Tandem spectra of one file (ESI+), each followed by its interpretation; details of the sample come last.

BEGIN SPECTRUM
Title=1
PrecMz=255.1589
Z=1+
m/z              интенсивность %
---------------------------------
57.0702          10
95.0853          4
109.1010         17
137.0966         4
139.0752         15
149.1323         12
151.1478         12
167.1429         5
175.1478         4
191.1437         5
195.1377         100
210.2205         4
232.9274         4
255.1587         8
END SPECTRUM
Ion C14H23O4+, likely [M+H]+ of C14H22O4; structure open. Estimated probability 0.89. tR 4.8 min.
Fragment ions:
57.0702 = C4H9+
95.0853 = C7H11+
109.1010 = C8H13+
137.0966 = C9H13O+
139.0752 = C8H11O2+
149.1323 = C11H17+
151.1478 = C11H19+
167.1429 = C11H19O+
175.1478 = C13H19+
191.1437 = C13H19O+
195.1377 = C12H19O2+
255.1587 = C14H23O4+ (precursor)

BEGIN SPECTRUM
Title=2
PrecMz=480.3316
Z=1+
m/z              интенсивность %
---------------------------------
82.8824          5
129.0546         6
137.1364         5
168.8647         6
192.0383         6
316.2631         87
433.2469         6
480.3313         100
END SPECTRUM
Best ion formula, uncertain: C27H46NO6+. Estimated probability 0.71. tR 4.8 min.
Ranked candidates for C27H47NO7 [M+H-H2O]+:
CC1OC(OC2CCC3(C)C(CCC4C3CCC3(C)C(C(O)CN)CCC43O)C2)C(O)C(O)C1O 0.17
none of these 0.83
Fragment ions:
129.0546 = C6H9O3+
316.2631 = C21H34NO+
480.3313 = C27H46NO6+ (precursor)

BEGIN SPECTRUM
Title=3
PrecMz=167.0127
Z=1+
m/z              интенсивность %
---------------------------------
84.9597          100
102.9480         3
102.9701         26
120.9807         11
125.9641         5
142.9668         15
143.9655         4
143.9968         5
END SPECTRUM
Reads as inorganic or metal-containing ion. Estimated probability 0.80. tR 4.7 min.

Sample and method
Sample origin: Homo sapiens
Acquired on: Q Exactive
Time: Visit1
Sampling clock time: 17:20
Extract: methanol-water (4:1)
Method: C18 positive mode Q Exactive
Clinical group: sleep deprivation
Material: blood plasma
Data set: ONR Primary - Human-Plasma
Accession: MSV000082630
